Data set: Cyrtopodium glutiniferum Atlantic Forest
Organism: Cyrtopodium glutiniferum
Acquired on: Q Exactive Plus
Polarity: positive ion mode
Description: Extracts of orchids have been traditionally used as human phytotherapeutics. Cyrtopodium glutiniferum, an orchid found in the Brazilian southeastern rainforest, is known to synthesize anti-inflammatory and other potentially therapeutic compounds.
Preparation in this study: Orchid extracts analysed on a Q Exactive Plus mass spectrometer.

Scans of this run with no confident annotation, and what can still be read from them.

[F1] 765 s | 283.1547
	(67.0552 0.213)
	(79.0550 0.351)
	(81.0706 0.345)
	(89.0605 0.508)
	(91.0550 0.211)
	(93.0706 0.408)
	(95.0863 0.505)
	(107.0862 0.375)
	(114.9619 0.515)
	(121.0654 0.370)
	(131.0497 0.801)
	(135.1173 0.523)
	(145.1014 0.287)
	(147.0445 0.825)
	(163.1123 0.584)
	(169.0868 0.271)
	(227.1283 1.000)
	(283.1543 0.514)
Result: C15H23O5+; most likely C15H22O5 as [M+H]+. No structure assigned. Confidence 0.74.
Annotated peaks: 67.0552 C5H7+; 79.0550 C6H7+; 81.0706 C6H9+; 89.0605 C4H9O2+; 91.0550 C7H7+; 93.0706 C7H9+; 95.0863 C7H11+; 107.0862 C8H11+; 121.0654 C8H9O+; 131.0497 C9H7O+; 135.1173 C10H15+; 145.1014 C11H13+; 147.0445 C9H7O2+; 163.1123 C11H15O+; 169.0868 C9H13O3+; 227.1283 C12H19O4+ loss of C3H4O; 283.1543 C15H23O5+ (precursor)

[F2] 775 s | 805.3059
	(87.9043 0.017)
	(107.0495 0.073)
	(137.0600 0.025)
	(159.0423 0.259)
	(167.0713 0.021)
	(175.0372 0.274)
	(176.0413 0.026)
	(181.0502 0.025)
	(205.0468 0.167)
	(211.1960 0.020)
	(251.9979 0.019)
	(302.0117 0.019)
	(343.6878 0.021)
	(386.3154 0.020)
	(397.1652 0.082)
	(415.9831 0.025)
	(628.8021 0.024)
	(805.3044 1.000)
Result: Fragments with one fitting formula: 167.0713 C9H11O3+, 107.0495 C7H7O+.

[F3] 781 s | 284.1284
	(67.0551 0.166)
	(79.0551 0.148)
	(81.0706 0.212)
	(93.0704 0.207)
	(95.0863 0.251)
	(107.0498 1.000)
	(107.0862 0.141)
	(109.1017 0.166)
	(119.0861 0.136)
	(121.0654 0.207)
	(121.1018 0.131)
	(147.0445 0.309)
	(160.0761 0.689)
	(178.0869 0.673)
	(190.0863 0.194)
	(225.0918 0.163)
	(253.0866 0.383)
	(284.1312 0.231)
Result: C17H18NO3+; most likely C17H17NO3 as [M+H]+. No structure assigned. Confidence 0.77.
Annotated peaks: 67.0551 C5H7+; 79.0551 C6H7+; 81.0706 C6H9+; 93.0704 C7H9+; 95.0863 C7H11+; 107.0498 C7H7O+; 107.0862 C8H11+; 109.1017 C8H13+; 119.0861 C9H11+; 121.0654 C8H9O+; 121.1018 C9H13+; 147.0445 C9H7O2+; 160.0761 C10H10NO+; 178.0869 C10H12NO2+; 190.0863 C11H12NO2+ loss of C6H6O; 225.0918 C15H13O2+ loss of C2H5NO; 253.0866 C16H13O3+ loss of CH5N; 284.1312 C17H18NO3+ (precursor)

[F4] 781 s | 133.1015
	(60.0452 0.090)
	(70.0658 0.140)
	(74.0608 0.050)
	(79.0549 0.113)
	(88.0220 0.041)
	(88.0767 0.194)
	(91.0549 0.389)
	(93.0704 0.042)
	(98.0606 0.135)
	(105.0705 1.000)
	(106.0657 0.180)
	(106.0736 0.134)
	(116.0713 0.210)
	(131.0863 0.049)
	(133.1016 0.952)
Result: Mass differences fit C2H4 to 105.0705, C3H6 to 91.0549. Fragments with one fitting formula: 105.0705 C8H9+, 91.0549 C7H7+, 79.0549 C6H7+.

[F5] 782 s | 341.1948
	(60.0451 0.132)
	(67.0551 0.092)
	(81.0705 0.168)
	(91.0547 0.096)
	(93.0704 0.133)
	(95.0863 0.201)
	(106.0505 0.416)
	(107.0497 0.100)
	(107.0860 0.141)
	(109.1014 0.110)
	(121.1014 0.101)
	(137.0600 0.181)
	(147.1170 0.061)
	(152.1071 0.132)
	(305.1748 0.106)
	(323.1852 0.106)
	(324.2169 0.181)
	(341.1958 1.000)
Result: Tentative composition C16H30NaO6+. Another ion of the same compound would help confirm this. Confidence 0.69.
Annotated peaks: 67.0551 C5H7+; 81.0705 C6H9+; 91.0547 C7H7+; 93.0704 C7H9+; 95.0863 C7H11+; 107.0497 C7H7O+; 107.0860 C8H11+; 109.1014 C8H13+; 121.1014 C9H13+; 137.0600 C8H9O2+; 147.1170 C11H15+; 323.1852 C16H28NaO5+ loss of H2O; 341.1958 C16H30NaO6+ (precursor)

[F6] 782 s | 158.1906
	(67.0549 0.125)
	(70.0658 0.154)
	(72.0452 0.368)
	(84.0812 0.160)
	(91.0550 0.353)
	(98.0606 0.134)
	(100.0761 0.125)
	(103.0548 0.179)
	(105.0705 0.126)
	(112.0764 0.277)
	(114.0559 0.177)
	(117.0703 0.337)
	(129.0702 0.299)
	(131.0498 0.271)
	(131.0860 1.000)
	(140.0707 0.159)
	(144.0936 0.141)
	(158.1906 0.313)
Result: Unassigned.

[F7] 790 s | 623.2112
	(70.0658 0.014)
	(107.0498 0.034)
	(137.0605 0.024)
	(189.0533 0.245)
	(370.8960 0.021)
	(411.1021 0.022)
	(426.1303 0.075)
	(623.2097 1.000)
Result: C31H36NaO12+; most likely C31H36O12 as [M+Na]+. No structure assigned. Confidence 0.83.
Annotated peaks: 107.0498 C7H7O+; 137.0605 C8H9O2+; 189.0533 C9H10NaO3+; 426.1303 C21H23NaO8+•; 623.2097 C31H36NaO12+ (precursor)

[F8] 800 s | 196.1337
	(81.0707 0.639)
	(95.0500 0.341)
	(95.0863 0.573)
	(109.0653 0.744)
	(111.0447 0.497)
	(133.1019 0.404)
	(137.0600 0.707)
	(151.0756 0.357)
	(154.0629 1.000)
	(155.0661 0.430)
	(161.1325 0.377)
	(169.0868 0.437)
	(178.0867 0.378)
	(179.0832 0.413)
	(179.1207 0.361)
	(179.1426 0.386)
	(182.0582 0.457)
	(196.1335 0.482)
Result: The ion is C11H18NO2+. Confidence 0.99.
Annotated peaks: 81.0707 C6H9+; 95.0500 C6H7O+; 95.0863 C7H11+; 109.0653 C7H9O+ loss of C4H9NO; 111.0447 C6H7O2+ loss of C5H11N; 133.1019 C10H13+ loss of CH5NO2; 137.0600 C8H9O2+ loss of C3H9N; 151.0756 C9H11O2+ loss of C2H7N; 196.1335 C11H18NO2+ (precursor)

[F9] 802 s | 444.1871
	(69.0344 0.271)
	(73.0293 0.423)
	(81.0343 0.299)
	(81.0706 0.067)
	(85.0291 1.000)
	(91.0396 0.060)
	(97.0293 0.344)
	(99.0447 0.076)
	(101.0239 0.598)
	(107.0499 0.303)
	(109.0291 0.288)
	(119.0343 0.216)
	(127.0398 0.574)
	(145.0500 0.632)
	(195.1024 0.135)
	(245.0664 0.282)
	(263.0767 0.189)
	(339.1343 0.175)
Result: C20H30NO10+; most likely C20H26O10 as [M+NH4]+. No structure assigned. Confidence 0.78.
Annotated peaks: 69.0344 C4H5O+; 73.0293 C3H5O2+; 81.0343 C5H5O+; 81.0706 C6H9+; 85.0291 C4H5O2+; 91.0396 C3H7O3+; 97.0293 C5H5O2+; 99.0447 C5H7O2+; 101.0239 C4H5O3+; 107.0499 C7H7O+; 109.0291 C6H5O2+; 119.0343 C4H7O4+; 127.0398 C6H7O3+; 145.0500 C6H9O4+; 195.1024 C11H15O3+; 245.0664 C10H13O7+; 263.0767 C10H15O8+

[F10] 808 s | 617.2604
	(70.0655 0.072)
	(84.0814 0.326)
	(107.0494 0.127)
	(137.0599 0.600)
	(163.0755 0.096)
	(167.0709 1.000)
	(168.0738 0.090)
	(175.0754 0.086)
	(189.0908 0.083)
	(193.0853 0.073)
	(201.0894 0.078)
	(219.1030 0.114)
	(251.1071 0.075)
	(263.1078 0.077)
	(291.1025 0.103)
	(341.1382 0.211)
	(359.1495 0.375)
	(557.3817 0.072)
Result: Fragments with one fitting formula: 107.0494 C7H7O+, 84.0814 C5H10N+, 70.0655 C4H8N+.

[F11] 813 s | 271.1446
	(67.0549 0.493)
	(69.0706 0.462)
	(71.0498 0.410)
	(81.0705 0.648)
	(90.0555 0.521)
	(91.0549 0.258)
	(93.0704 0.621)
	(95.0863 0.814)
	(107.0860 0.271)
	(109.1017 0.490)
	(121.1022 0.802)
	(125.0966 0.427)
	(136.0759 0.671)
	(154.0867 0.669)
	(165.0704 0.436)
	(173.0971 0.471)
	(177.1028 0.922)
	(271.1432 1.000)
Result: Tentative composition C16H19N2O2+. This spectrum alone may not be enough to confirm it. Confidence 0.82.
Annotated peaks: 67.0549 C5H7+; 69.0706 C5H9+; 71.0498 C4H7O+; 81.0705 C6H9+; 90.0555 C3H8NO2+; 91.0549 C7H7+; 93.0704 C7H9+; 95.0863 C7H11+; 107.0860 C8H11+; 109.1017 C8H13+; 121.1022 C9H13+; 125.0966 C8H13O+; 136.0759 C8H10NO+; 154.0867 C8H12NO2+; 165.0704 C13H9+; 173.0971 C12H13O+ loss of C4H6N2O; 177.1028 C10H13N2O+ loss of C6H6O; 271.1432 C16H19N2O2+ (precursor)

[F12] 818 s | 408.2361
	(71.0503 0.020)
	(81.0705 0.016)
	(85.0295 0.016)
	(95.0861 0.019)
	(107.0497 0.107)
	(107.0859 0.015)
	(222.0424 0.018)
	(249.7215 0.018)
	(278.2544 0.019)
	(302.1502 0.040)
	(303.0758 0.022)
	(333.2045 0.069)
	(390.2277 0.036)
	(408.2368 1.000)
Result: Tentative composition C20H35NNaO6+. Confidence 0.72.
Annotated peaks: 71.0503 C4H7O+; 81.0705 C6H9+; 85.0295 C4H5O2+; 95.0861 C7H11+; 107.0497 C7H7O+; 107.0859 C8H11+; 333.2045 C18H30NaO4+ loss of C2H5NO2; 390.2277 C20H33NNaO5+ loss of H2O; 408.2368 C20H35NNaO6+ (precursor)

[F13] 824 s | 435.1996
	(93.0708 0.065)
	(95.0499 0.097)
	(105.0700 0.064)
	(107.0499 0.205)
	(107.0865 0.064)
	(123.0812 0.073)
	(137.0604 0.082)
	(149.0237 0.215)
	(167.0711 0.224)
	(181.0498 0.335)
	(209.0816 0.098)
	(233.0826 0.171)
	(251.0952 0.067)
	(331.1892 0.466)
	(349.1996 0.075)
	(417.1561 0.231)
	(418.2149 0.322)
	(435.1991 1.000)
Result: Tentative composition C21H32NaO8+. Confidence 0.86.
Annotated peaks: 93.0708 C7H9+; 95.0499 C6H7O+; 105.0700 C8H9+; 107.0499 C7H7O+; 107.0865 C8H11+; 123.0812 C8H11O+; 137.0604 C8H9O2+; 149.0237 C8H5O3+; 167.0711 C9H11O3+; 181.0498 C9H9O4+; 209.0816 C11H13O4+; 233.0826 C13H13O4+; 331.1892 C18H28NaO4+; 349.1996 C18H30NaO5+ loss of C3H2O3; 435.1991 C21H32NaO8+ (precursor)

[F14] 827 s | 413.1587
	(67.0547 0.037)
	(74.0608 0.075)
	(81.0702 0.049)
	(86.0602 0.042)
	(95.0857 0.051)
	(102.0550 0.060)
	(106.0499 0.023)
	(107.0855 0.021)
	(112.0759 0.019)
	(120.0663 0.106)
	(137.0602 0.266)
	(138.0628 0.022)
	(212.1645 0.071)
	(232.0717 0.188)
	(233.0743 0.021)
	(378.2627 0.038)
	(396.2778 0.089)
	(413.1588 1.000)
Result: C21H26NaO7+; most likely C21H26O7 as [M+Na]+. No structure assigned. Confidence 0.88.
Annotated peaks: 67.0547 C5H7+; 81.0702 C6H9+; 95.0857 C7H11+; 107.0855 C8H11+; 137.0602 C8H9O2+; 232.0717 C11H13NaO4+•; 413.1588 C21H26NaO7+ (precursor)

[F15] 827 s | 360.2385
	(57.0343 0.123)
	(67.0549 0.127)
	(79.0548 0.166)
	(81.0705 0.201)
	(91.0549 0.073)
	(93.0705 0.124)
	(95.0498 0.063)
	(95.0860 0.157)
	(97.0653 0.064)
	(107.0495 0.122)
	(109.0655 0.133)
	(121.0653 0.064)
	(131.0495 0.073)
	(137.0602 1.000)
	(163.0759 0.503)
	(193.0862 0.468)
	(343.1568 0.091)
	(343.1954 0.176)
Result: C18H34NO6+; most likely C18H30O6 as [M+NH4]+. No structure assigned. Confidence 0.81.
Annotated peaks: 57.0343 C3H5O+; 67.0549 C5H7+; 79.0548 C6H7+; 81.0705 C6H9+; 91.0549 C7H7+; 93.0705 C7H9+; 95.0498 C6H7O+; 95.0860 C7H11+; 97.0653 C6H9O+; 107.0495 C7H7O+; 109.0655 C7H9O+; 121.0653 C8H9O+; 131.0495 C9H7O+; 137.0602 C8H9O2+; 163.0759 C10H11O2+; 193.0862 C11H13O3+

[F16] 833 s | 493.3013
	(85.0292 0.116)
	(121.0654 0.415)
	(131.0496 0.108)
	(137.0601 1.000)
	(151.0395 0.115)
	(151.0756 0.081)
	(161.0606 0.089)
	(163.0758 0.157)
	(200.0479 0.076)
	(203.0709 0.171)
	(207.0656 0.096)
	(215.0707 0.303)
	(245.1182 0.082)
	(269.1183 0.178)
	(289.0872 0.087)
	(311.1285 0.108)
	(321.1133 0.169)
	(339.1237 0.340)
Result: Fragments with one fitting formula: 121.0654 C8H9O+, 85.0292 C4H5O2+.

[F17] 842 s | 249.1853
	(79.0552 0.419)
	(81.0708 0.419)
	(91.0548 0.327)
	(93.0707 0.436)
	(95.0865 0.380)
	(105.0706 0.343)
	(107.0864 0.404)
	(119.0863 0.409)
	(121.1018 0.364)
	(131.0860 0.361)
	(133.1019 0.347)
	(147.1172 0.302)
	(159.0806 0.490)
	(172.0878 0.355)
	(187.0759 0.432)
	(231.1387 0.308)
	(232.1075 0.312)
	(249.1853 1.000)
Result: The ion is C16H25O2+. Confidence 1.00.
Annotated peaks: 79.0552 C6H7+; 81.0708 C6H9+; 91.0548 C7H7+; 93.0707 C7H9+; 95.0865 C7H11+; 105.0706 C8H9+; 107.0864 C8H11+; 119.0863 C9H11+; 121.1018 C9H13+; 131.0860 C10H11+; 133.1019 C10H13+; 147.1172 C11H15+; 249.1853 C16H25O2+ (precursor)

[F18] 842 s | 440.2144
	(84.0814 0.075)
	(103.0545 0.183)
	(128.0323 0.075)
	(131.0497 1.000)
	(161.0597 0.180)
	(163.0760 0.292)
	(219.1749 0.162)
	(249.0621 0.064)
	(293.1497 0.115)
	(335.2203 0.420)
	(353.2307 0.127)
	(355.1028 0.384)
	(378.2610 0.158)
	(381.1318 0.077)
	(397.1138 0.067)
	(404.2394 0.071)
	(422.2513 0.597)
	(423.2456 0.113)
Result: Fragments with one fitting formula: 103.0545 C8H7+, 84.0814 C5H10N+.

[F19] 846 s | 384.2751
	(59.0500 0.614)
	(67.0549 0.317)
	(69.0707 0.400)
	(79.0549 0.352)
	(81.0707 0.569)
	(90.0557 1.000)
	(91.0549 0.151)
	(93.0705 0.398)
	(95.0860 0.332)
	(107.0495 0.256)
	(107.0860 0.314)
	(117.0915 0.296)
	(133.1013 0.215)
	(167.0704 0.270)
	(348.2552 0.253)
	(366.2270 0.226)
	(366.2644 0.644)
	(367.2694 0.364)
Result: C21H38NO5+; most likely C21H37NO5 as [M+H]+. No structure assigned. Confidence 0.78.
Annotated peaks: 59.0500 C3H7O+; 67.0549 C5H7+; 69.0707 C5H9+; 79.0549 C6H7+; 81.0707 C6H9+; 90.0557 C3H8NO2+; 91.0549 C7H7+; 93.0705 C7H9+; 95.0860 C7H11+; 107.0495 C7H7O+; 107.0860 C8H11+; 117.0915 C6H13O2+; 133.1013 C10H13+; 167.0704 C9H11O3+; 348.2552 C21H34NO3+ loss of 2 H2O

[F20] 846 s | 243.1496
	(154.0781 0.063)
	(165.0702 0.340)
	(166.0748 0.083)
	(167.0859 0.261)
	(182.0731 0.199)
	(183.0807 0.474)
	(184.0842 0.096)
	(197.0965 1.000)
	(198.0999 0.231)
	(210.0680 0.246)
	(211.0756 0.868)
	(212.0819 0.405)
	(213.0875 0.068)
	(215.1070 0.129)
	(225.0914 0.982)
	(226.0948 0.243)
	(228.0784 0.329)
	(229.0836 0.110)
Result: C15H19N2O+; most likely C15H18N2O as [M+H]+. No structure assigned.

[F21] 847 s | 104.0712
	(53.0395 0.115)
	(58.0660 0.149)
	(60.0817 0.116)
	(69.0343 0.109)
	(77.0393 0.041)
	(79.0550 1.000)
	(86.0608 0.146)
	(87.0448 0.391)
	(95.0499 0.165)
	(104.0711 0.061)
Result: C4H10NO2+; most likely C4H9NO2 as [M+H]+. No structure assigned.

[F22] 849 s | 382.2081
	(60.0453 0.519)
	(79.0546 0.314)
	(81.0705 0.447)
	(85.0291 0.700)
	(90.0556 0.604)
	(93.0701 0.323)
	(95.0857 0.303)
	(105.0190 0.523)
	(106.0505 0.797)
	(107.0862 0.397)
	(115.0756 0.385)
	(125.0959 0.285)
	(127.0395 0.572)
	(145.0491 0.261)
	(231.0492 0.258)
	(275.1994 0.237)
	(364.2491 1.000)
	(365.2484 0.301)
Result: The ion is C16H32NO9+. Confidence 0.96.
Annotated peaks: 79.0546 C6H7+; 81.0705 C6H9+; 85.0291 C4H5O2+; 93.0701 C7H9+; 95.0857 C7H11+; 105.0190 C3H5O4+; 107.0862 C8H11+; 115.0756 C6H11O2+; 125.0959 C8H13O+; 127.0395 C6H7O3+

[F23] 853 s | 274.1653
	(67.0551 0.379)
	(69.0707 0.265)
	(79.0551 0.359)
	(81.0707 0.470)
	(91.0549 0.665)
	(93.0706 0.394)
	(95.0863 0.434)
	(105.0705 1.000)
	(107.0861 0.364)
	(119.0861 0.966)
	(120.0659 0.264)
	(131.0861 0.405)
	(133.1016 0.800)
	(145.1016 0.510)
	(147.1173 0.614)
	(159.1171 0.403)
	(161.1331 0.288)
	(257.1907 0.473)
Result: Tentative composition C13H24NO5+. Confidence 0.79.
Annotated peaks: 67.0551 C5H7+; 69.0707 C5H9+; 79.0551 C6H7+; 81.0707 C6H9+; 91.0549 C7H7+; 93.0706 C7H9+; 95.0863 C7H11+; 105.0705 C8H9+; 107.0861 C8H11+; 119.0861 C9H11+; 120.0659 C4H10NO3+; 131.0861 C10H11+; 133.1016 C10H13+; 145.1016 C11H13+; 147.1173 C11H15+; 159.1171 C12H15+; 161.1331 C12H17+

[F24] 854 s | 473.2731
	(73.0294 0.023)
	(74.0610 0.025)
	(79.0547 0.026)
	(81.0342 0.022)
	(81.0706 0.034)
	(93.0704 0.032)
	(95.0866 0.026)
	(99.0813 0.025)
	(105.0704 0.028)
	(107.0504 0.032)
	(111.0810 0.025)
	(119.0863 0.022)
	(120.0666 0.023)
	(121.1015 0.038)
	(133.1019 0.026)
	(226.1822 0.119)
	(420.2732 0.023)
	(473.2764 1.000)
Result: Fragments with one fitting formula: 133.1019 C10H13+, 121.1015 C9H13+, 120.0666 C4H10NO3+, 119.0863 C9H11+, 111.0810 C7H11O+, 105.0704 C8H9+, 99.0813 C6H11O+, 93.0704 C7H9+, 81.0706 C6H9+, 81.0342 C5H5O+, 79.0547 C6H7+.

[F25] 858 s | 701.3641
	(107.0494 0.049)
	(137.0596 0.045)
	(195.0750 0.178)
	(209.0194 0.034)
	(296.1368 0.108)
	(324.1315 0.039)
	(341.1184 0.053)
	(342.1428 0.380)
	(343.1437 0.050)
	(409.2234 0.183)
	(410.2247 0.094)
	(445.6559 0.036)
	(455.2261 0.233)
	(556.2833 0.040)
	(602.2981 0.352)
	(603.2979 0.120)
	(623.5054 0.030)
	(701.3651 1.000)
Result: Fragments with one fitting formula: 107.0494 C7H7O+.
